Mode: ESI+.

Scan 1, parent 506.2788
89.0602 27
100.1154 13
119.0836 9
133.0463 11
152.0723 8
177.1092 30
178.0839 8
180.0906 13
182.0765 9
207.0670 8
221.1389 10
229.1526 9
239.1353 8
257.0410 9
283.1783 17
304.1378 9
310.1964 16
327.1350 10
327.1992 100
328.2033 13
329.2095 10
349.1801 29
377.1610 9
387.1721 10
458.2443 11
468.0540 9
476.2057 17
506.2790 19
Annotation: Tentative composition C20H44NO13+. This scan alone may not settle the call. RT 136 s.

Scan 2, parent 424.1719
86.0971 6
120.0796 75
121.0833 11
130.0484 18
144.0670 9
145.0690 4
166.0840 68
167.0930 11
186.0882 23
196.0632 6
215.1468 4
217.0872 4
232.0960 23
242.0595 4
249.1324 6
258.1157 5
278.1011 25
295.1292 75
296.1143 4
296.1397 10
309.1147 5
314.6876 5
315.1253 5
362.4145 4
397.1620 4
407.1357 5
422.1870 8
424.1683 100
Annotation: C19H26N3O8+; most likely C19H25N3O8 as [M+H]+. No structure assigned. Class: Carboxylic acids and derivatives. (p = 0.90). RT 140 s.
Candidates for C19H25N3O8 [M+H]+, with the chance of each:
  NC(CCC(=O)O)C(=O)NC(CCC(=O)NC(Cc1ccccc1)C(=O)O)C(=O)O (0.14)
  NC(CCC(=O)NC(CCC(=O)O)C(=O)NC(Cc1ccccc1)C(=O)O)C(=O)O (in silico) (0.09)
  Glu-Glu-Phe, NC(CCC(=O)O)C(=O)NC(CCC(=O)O)C(=O)NC(Cc1ccccc1)C(=O)O (0.06)
  other (0.71)
Assigned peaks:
  86.0971: C5H12N+
  120.0796: C8H10N+
  130.0484: C5H8NO3+
  232.0960: C13H14NO3+ (C6H12N2O5 lost)
  242.0595: C5H12N3O8+ (C14H14 lost)
  249.1324: C11H21O6+ (C8H5N3O2 lost)
  258.1157: C8H20NO8+ (C11H6N2 lost)
  278.1011: C14H16NO5+ (C5H10N2O3 lost)
  295.1292: C14H19N2O5+ (C5H7NO3 lost)
  296.1397: C17H18N3O2+ (C2H8O6 lost)
  397.1620: C18H25N2O8+ (HCN lost)
  424.1683: precursor

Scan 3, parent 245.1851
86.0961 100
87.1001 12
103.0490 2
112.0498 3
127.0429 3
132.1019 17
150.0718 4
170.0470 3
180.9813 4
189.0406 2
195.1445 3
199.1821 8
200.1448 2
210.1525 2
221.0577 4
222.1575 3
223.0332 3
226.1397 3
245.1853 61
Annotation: C12H25N2O3+; most likely C12H24N2O3 as [M+H]+. No structure assigned. This scan alone may not settle the call. (p = 0.83). RT 142 s.
Candidates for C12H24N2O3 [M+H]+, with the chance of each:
  Leucylleucine, CC(C)CC(N)C(=O)NC(CC(C)C)C(=O)O (0.24)
  H-Leu-Ile-OH, CCC(C)C(NC(=O)C(N)CC(C)C)C(=O)O (0.07)
  H-Ile-Leu-OH, CCC(C)C(N)C(=O)NC(CC(C)C)C(=O)O (0.05)
  other (0.64)
Assigned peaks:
  86.0961: C5H12N+ (C7H13NO3 lost)
  132.1019: C6H14NO2+ (C6H11NO lost)
  245.1853: precursor

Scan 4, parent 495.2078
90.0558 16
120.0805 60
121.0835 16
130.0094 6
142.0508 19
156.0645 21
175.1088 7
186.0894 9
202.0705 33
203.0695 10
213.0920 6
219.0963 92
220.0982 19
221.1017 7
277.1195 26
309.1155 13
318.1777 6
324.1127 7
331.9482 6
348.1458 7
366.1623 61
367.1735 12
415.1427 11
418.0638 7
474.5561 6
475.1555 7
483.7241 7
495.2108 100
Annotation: Tentative composition C22H31N4O9+. (p = 0.56). RT 130 s.
Assigned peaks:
  90.0558: C3H8NO2+
  120.0805: C8H10N+
  156.0645: C7H10NO3+
  202.0705: C8H12NO5+
  203.0695: C12H11O3+
  219.0963: C8H15N2O5+
  277.1195: C19H17O2+
  309.1155: C12H21O9+ (C10H10N4 lost)
  415.1427: C16H23N4O9+ (C6H8 lost)
  495.2108: precursor

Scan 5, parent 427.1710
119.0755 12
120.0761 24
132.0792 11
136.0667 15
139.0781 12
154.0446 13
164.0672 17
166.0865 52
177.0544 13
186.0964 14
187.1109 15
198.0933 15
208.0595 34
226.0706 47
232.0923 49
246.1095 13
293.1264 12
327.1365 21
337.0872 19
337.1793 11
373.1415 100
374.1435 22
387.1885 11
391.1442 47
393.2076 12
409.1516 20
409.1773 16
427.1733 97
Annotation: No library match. Formula: undetermined. RT 133 s.

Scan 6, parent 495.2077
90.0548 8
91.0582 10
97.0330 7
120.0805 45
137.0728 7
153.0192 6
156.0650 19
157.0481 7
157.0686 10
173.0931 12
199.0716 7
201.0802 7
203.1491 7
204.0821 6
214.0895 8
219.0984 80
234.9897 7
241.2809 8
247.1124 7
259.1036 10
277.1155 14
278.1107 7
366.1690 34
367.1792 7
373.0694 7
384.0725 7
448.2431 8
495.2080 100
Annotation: Tentative composition C22H31N4O9+. (p = 0.56). RT 131 s.
Assigned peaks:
  90.0548: C3H8NO2+
  120.0805: C8H10N+
  156.0650: C7H10NO3+
  157.0481: C7H9O4+
  199.0716: C8H11N2O4+
  203.1491: C8H19N4O2+
  219.0984: C8H15N2O5+
  247.1124: C18H15O+
  259.1036: C9H15N4O5+
  277.1155: C14H17N2O4+
  278.1107: C13H16N3O4+
  495.2080: precursor

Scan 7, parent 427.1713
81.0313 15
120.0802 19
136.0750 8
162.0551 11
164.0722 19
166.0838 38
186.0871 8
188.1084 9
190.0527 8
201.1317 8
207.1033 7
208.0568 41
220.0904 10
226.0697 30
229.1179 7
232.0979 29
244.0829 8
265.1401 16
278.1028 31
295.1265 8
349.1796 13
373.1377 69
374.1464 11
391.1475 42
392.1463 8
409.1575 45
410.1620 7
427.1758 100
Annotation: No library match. Formula: undetermined. Precursor loses H2O to 409.1575, 2 H2O to 391.1475, 3 H2O to 373.1377, C5H8O4 to 295.1265. By mass alone: 120.0802 C8H10N+. Often a marker: 120.0802 (phenylalanine immonium); isomers are possible. RT 132 s.

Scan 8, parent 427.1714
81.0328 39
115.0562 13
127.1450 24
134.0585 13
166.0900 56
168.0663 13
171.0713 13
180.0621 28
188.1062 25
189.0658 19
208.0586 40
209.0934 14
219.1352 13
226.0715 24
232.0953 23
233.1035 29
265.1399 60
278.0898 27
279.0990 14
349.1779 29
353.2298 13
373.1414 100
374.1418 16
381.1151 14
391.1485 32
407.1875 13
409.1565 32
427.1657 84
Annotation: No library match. Candidate ion formulas, none certain: C20H31N2O4S2+ (score 0.08, explains 96%). Precursor loses 2 H2O to 391.1485. RT 131 s.

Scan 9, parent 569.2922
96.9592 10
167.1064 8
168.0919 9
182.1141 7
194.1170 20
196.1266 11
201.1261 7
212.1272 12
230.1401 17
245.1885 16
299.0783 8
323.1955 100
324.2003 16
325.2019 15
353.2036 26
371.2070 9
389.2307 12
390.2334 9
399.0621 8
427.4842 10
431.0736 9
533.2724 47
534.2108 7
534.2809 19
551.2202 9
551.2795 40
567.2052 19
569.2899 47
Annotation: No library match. Formula: undetermined. Precursor loses H2O to 551.2795, 2 H2O to 533.2724, C6H12O6 to 389.2307, C12H20O10 to 245.1885. RT 139 s.

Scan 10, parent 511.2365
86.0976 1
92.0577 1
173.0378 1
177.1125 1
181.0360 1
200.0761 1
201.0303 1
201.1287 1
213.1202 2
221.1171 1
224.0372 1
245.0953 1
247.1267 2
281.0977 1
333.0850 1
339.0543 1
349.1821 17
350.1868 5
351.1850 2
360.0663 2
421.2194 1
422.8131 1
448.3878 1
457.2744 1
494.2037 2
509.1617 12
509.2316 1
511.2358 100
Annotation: Tentative composition C20H40NaO13+. This ion alone may not settle the call. RT 137 s.

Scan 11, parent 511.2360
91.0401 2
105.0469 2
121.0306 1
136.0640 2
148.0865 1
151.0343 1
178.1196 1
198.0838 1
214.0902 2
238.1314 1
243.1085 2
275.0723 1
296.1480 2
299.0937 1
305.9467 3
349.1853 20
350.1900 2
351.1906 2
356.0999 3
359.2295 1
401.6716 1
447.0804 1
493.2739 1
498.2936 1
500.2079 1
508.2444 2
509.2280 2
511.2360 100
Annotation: C20H40NaO13+; most likely C20H40O13 as [M+Na]+. No structure assigned. This ion alone may not settle the call. (p = 0.70). RT 135 s.
Assigned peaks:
  275.0723: C9H16NaO8+
  299.0937: C10H19O10+
  349.1853: C16H29O8+ (C4H11NaO5 lost)
  511.2360: precursor

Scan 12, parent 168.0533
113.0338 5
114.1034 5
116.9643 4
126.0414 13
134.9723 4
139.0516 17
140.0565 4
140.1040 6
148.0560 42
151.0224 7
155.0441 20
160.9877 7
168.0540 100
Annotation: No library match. Formula: undetermined. Precursor loses C2H2O to 126.0414. By mass alone: 155.0441 C6H7N2O3+. RT 132 s.

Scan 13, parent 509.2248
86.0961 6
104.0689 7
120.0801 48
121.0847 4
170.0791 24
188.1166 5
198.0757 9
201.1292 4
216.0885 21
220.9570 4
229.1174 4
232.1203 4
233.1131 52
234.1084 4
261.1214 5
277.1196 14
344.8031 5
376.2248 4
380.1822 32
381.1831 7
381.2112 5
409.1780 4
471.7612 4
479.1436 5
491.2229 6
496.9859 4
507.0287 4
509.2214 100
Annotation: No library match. Formula: undetermined. Precursor loses C5H7NO3 to 380.1822. By mass alone: 120.0801 C8H10N+, 104.0689 C4H10NO2+, 86.0961 C5H12N+. Often a marker: 120.0801 (phenylalanine immonium); isomers are possible. RT 145 s.

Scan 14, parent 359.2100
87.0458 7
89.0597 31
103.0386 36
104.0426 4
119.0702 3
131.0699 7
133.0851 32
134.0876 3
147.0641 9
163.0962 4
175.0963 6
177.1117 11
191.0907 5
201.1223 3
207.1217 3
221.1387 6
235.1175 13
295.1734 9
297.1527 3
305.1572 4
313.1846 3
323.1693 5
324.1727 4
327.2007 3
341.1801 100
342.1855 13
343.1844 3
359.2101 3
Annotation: Reads as magnesium adduct ion (MgC17H35O4S+). (p = 0.81). RT 143 s.

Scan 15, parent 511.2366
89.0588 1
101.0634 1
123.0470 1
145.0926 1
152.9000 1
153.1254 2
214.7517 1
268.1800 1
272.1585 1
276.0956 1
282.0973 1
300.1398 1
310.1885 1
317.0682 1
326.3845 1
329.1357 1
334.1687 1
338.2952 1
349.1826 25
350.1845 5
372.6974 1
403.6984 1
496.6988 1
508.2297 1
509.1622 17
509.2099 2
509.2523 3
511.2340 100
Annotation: Tentative composition C20H40NaO13+. This ion alone may not settle the call. RT 136 s.

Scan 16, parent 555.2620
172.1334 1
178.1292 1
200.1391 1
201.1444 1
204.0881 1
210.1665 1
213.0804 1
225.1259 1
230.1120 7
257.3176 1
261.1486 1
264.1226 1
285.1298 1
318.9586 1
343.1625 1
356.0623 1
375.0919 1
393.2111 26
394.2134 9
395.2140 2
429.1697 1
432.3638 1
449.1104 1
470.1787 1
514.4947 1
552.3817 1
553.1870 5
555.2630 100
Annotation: Tentative composition C22H44NaO14+. This scan alone may not settle the call. (p = 0.71). RT 144 s.
Candidates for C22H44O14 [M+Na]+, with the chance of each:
  OCCOCCOCCOCCOCCOCCOCCOCCOC1OC(CO)C(O)C(O)C1O (in silico) (0.11)
  other (0.89)

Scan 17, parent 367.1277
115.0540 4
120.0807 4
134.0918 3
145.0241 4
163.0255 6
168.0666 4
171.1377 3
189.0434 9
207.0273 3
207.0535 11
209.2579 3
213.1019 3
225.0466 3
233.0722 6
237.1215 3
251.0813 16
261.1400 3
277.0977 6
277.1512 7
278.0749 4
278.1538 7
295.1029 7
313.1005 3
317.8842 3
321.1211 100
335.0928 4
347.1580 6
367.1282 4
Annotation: C20H19N2O5+; most likely C20H18N2O5 as [M+H]+. No structure assigned. This scan alone may not settle the call. (p = 0.74). RT 132 s.
Assigned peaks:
  115.0540: C9H7+
  120.0807: C8H10N+
  145.0241: C4H5N2O4+
  207.0535: C13H7N2O+ (C7H12O4 lost)
  251.0813: C15H11N2O2+ (C5H8O3 lost)
  277.0977: C17H13N2O2+ (C3H6O3 lost)
  321.1211: C19H17N2O3+ (CH2O2 lost)
  367.1282: precursor

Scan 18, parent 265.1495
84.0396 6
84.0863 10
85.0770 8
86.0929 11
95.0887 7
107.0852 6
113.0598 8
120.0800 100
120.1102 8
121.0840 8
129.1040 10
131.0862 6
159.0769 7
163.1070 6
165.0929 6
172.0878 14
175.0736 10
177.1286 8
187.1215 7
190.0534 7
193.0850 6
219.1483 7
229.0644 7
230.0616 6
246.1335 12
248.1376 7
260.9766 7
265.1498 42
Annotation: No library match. Formula: undetermined. RT 131 s.

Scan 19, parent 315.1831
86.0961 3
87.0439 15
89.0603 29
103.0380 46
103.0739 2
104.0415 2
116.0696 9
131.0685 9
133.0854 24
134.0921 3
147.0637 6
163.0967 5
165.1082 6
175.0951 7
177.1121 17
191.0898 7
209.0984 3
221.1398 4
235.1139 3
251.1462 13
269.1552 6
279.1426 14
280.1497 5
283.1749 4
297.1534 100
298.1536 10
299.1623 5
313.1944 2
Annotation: Reads as magnesium adduct ion (MgC15H31O3S+). (p = 0.50). RT 132 s.

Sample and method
Organism or sample type: Homo sapiens
MS platform: maXis
Study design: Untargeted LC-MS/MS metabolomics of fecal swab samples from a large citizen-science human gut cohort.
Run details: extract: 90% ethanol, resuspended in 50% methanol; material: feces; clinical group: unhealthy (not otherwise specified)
Title: AmericanGut3K dataset
Tags: Fecal
Repository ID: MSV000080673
